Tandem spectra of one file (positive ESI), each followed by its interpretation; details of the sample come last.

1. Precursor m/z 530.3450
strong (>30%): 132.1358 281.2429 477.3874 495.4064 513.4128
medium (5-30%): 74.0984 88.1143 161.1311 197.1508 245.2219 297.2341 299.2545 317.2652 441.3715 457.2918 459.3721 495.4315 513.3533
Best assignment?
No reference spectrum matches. Formula: undetermined. It comes off at 64 s.

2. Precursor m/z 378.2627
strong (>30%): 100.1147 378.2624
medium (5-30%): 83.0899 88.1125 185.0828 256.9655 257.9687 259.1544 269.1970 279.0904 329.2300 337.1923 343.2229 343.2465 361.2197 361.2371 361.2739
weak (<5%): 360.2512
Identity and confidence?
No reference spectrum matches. Formula: undetermined. Small ions: 88.1125 C5H14N+. It comes off at 68 s.

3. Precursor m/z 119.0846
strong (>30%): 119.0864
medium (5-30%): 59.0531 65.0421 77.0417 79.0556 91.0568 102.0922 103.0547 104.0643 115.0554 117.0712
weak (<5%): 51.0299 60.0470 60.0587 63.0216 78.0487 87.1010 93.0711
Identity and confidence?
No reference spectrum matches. Formula: undetermined. Small ions: 103.0547 C8H7+. It comes off at 47 s.

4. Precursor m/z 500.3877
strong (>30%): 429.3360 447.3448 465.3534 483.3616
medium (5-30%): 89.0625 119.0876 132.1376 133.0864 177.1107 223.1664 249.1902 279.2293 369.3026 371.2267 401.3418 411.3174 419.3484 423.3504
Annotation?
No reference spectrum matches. Formula: undetermined. Mass differences fit NH3 to 483.3616. Small ions: 133.0864 C6H13O3+, 132.1376 C7H18NO+. It comes off at 43 s.

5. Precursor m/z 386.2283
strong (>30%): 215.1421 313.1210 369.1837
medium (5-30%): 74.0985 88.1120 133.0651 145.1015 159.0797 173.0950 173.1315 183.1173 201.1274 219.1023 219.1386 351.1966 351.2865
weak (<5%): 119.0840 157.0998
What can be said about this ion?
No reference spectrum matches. Formula: undetermined. Small ions: 145.1015 C11H13+, 88.1120 C5H14N+. It comes off at 61 s.

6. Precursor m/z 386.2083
strong (>30%): 313.1195 [C15H22O5P+ loss of C4H11N] 369.1830 [C19H30O5P+ loss of NH3]
medium (5-30%): 83.0513 257.0572 [C11H14O5P+] 386.2083 [C19H33NO5P+ precursor]
weak (<5%): 175.0147 227.0462
What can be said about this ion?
Ion formula probably C19H33NO5P+. Confidence 0.57. It comes off at 45 s.

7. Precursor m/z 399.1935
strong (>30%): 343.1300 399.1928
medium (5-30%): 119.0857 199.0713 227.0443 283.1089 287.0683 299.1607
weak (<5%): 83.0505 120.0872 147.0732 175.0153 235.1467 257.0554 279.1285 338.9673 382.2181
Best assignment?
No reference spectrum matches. Formula: undetermined. Mass differences fit C4H8 to 343.1300. Small ions: 119.0857 C9H11+. It comes off at 53 s.

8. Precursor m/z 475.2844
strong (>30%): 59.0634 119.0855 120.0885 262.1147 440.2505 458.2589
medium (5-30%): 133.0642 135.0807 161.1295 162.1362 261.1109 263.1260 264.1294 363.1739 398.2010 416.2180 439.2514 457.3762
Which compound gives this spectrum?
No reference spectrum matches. Formula: undetermined. Mass differences fit NH3 to 458.2589. Small ions: 135.0807 C9H11O+, 119.0855 C9H11+. It comes off at 64 s.

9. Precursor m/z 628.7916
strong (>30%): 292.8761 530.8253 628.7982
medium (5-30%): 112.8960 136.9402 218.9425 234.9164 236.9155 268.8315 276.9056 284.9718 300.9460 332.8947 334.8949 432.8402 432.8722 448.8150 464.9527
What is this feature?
Likely inorganic or metal-containing ion. Confidence 0.80. It comes off at 24 s.

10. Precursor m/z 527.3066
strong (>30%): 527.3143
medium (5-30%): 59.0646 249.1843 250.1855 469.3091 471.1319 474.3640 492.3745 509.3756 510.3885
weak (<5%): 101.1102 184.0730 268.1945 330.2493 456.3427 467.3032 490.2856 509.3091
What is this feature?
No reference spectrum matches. Formula: undetermined. It comes off at 62 s.

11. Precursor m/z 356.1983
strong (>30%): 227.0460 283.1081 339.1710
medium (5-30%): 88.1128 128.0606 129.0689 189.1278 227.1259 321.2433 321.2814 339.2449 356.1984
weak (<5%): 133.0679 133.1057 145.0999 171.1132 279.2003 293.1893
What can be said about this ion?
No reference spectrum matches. Ranked ion formulas (unconfirmed): C20H26N3O3+ (score 0.64, explains 60%); C18H31NO4P+ (score 0.21, explains 56%). The first would be C20H25N3O3 as [M+H]+. Assuming C20H26N3O3+: assigned ions: 339.1710 C20H23N2O3+, 283.1081 C16H15N2O3+, 227.0460 C12H7N2O3+, 189.1278 C13H17O+, 171.1132 C8H15N2O2+, 88.1128 C5H14N+. Mass differences fit NH3 to 339.1710. It comes off at 66 s.

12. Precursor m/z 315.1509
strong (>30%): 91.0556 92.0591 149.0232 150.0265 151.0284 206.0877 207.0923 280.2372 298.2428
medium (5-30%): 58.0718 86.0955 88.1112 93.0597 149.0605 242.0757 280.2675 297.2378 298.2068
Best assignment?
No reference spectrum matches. Formula: undetermined. It comes off at 60 s.

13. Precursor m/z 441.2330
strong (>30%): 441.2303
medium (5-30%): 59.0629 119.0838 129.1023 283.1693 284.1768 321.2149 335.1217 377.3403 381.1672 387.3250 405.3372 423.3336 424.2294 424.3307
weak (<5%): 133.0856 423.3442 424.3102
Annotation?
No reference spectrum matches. Formula: undetermined. Small ions: 129.1023 C6H13N2O+. It comes off at 64 s.

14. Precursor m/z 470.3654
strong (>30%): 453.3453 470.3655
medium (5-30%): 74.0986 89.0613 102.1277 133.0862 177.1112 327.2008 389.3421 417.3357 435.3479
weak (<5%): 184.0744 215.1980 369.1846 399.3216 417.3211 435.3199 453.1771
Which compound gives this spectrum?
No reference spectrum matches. Formula: undetermined. Small ions: 133.0862 C6H13O3+, 102.1277 C6H16N+. It comes off at 50 s.

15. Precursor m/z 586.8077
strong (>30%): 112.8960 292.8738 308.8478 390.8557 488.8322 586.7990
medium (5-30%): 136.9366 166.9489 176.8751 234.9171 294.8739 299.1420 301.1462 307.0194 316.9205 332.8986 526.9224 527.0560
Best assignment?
Likely inorganic or metal-containing ion. Confidence 0.65. It comes off at 26 s.

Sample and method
This injection: run type: pooled QC
Dataset: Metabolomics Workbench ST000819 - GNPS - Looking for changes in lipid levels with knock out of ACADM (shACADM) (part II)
Keywords: Metabolomics Workbench, ST000819, MS analysis
Accession: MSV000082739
